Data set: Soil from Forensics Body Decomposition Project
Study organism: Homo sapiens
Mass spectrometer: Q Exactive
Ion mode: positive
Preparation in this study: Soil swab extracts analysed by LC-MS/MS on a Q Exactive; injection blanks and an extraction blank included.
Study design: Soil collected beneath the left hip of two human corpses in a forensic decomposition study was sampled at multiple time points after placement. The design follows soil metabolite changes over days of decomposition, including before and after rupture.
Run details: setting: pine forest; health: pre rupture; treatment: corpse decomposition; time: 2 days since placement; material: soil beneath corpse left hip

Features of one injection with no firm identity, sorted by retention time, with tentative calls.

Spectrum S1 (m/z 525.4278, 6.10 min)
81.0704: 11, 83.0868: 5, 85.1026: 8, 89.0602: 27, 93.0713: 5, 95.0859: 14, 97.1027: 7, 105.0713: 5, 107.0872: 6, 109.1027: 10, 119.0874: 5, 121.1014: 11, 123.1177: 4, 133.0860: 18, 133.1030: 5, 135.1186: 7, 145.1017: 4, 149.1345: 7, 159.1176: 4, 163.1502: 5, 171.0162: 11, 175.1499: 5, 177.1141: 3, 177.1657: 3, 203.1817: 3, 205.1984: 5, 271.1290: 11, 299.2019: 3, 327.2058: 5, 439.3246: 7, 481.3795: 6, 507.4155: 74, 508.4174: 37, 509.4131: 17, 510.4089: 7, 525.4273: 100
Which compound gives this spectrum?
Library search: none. Formula: undetermined. By mass alone: 159.1176 C12H15+, 133.0860 C6H13O3+, 121.1014 C9H13+, 95.0859 C7H11+, 89.0602 C4H9O2+, 81.0704 C6H9+.

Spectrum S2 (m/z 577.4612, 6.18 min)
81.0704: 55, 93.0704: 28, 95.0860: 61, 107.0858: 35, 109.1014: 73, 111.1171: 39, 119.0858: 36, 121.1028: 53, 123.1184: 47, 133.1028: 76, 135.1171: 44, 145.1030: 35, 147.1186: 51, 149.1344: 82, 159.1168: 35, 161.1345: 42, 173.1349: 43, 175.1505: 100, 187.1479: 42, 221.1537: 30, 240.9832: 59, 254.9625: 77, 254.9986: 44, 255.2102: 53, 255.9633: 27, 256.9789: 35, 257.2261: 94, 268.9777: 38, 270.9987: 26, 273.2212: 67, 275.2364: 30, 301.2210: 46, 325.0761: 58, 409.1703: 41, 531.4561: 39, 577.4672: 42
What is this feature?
Ion formula probably C39H61O3+. Some main peaks are unassigned, so the spectrum may be mixed.

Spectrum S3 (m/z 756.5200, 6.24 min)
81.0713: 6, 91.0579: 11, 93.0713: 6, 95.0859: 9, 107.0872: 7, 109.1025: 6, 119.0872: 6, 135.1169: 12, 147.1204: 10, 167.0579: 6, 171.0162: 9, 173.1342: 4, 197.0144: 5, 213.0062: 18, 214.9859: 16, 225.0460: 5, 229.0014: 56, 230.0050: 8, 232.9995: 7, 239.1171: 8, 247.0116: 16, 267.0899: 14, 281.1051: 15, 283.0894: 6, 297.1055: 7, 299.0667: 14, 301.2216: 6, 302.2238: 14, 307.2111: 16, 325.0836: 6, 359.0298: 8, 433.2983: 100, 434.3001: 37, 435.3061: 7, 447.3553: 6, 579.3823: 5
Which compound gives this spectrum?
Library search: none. Formula: undetermined. By mass alone: 135.1169 C10H15+, 95.0859 C7H11+.

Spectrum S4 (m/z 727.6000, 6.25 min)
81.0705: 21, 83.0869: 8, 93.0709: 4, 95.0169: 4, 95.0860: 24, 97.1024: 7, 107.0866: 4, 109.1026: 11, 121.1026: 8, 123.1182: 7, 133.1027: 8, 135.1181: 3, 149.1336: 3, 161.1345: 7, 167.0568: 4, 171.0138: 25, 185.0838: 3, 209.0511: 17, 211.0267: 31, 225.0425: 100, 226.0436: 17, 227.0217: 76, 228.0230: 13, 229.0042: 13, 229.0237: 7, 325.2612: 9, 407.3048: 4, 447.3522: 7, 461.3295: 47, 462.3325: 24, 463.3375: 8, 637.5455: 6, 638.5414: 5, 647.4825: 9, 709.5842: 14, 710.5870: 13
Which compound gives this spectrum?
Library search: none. Formula: undetermined. By mass alone: 95.0860 C7H11+, 81.0705 C6H9+.

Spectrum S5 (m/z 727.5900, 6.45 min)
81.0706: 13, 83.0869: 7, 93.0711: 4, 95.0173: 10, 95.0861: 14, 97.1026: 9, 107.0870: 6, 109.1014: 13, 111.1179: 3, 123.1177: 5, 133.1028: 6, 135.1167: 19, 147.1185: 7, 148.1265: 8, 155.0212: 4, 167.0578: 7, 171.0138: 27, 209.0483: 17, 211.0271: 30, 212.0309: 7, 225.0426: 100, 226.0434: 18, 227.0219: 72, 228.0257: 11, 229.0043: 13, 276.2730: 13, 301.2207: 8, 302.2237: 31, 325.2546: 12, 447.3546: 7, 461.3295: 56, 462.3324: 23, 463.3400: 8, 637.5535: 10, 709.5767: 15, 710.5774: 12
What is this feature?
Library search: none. Formula: undetermined. By mass alone: 135.1167 C10H15+, 109.1014 C8H13+, 95.0861 C7H11+, 81.0706 C6H9+.

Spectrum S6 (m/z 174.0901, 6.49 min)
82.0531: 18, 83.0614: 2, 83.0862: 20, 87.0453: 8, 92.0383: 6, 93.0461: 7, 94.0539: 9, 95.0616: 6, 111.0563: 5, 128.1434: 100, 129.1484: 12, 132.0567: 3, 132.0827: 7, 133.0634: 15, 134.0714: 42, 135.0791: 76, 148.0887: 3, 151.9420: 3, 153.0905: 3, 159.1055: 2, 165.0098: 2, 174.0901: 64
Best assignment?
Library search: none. Formula: undetermined. By mass alone: 134.0714 C7H8N3+, 83.0862 C6H11+.

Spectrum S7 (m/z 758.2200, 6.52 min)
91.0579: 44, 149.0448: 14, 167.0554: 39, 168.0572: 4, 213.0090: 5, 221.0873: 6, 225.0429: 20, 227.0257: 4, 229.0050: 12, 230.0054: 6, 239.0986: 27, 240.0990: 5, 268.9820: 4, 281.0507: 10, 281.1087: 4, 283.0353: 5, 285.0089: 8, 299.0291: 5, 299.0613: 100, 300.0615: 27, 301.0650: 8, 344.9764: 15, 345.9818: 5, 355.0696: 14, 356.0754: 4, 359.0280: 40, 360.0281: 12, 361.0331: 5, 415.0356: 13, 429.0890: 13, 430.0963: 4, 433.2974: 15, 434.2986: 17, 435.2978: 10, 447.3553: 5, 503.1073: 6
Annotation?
Likely siloxane background ion.

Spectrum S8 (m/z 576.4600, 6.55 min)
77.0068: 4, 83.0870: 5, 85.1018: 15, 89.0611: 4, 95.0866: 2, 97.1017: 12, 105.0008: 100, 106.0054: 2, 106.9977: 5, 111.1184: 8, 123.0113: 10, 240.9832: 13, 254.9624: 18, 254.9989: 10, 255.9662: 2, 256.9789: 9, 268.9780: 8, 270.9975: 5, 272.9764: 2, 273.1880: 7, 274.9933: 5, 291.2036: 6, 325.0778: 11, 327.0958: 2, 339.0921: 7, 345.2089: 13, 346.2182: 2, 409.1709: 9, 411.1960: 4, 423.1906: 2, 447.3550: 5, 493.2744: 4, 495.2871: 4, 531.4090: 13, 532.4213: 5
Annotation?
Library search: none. Formula: undetermined. By mass alone: 97.1017 C7H13+, 85.1018 C6H13+.

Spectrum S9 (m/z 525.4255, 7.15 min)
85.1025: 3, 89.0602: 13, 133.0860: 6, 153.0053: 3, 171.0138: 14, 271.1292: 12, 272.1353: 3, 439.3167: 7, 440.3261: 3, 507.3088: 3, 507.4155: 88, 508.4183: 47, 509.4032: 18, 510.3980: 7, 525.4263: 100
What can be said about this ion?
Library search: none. Formula: undetermined. Mass differences fit H2O to 507.4155. By mass alone: 133.0860 C6H13O3+, 89.0602 C4H9O2+.

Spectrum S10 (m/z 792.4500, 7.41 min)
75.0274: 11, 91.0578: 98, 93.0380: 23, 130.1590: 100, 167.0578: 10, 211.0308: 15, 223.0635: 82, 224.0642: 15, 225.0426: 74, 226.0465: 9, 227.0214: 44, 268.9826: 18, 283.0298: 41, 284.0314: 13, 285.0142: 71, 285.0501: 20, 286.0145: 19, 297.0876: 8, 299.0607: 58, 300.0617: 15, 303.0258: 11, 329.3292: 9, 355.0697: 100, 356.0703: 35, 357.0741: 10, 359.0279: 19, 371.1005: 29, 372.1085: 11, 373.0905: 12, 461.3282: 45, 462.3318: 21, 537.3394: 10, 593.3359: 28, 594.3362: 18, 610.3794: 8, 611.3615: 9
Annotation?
Likely siloxane background ion.

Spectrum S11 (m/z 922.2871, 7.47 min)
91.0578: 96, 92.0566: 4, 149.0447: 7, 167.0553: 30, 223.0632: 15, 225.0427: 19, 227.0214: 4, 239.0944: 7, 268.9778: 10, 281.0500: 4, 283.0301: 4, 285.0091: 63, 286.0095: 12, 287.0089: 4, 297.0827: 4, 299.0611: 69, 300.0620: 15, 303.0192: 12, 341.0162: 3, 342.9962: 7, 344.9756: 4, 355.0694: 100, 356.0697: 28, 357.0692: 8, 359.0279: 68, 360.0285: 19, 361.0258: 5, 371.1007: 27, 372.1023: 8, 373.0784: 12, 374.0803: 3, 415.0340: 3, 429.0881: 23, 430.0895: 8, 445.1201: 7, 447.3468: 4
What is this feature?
Likely siloxane background ion.

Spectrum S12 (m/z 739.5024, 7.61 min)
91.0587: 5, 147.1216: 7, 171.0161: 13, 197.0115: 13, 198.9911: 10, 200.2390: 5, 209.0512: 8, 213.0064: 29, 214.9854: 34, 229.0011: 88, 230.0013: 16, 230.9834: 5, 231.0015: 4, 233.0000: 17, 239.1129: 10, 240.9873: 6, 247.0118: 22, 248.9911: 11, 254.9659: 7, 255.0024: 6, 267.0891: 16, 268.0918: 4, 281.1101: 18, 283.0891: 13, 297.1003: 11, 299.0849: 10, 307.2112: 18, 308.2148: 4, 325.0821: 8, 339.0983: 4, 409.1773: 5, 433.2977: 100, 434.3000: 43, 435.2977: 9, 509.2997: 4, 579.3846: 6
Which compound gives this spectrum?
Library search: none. Ranked ion formulas (unconfirmed): C40H72N2O8P+ 0.18.

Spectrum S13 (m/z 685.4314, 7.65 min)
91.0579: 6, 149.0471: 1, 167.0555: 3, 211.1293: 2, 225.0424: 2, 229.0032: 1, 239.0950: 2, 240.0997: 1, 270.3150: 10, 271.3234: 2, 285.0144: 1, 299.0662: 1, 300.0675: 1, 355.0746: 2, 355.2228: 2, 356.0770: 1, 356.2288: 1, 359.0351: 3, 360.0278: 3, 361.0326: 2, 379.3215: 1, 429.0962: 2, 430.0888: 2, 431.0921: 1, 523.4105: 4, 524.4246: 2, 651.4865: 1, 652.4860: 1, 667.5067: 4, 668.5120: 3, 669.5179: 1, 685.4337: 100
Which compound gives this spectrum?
Likely siloxane background ion. This scan alone may not settle the call.

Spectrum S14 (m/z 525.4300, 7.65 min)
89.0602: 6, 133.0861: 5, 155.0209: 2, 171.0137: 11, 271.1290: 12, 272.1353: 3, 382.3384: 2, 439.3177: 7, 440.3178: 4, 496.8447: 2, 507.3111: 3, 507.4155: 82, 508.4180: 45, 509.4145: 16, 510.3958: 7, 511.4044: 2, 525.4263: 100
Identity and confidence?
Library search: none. Formula: undetermined. By mass alone: 133.0861 C6H13O3+, 89.0602 C4H9O2+.

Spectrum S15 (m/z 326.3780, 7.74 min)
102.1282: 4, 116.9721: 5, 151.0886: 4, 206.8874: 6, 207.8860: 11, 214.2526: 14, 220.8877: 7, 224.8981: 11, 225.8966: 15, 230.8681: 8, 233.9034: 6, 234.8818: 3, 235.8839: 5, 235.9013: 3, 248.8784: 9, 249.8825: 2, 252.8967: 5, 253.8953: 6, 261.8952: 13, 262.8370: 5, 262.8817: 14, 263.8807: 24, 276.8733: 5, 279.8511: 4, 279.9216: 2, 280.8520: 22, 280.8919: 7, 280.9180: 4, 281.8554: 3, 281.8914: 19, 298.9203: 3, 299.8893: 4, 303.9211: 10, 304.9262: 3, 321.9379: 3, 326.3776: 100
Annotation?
Ion formula probably C22H48N+. The call may need more than this one scan. Some main peaks are unassigned, so the spectrum may be mixed.

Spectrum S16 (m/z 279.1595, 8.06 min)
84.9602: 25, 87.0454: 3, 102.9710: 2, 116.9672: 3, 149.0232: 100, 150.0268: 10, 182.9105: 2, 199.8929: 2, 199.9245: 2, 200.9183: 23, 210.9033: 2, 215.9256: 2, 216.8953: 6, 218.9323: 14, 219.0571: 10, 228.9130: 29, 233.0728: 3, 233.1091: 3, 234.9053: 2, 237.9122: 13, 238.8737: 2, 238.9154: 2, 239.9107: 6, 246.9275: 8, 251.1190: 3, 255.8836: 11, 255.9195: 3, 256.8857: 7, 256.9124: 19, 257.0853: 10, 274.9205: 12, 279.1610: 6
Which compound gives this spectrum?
C16H23O4+; most likely C16H22O4 as [M+H]+. No structure assigned. Some main peaks are unassigned, so the spectrum may be mixed.
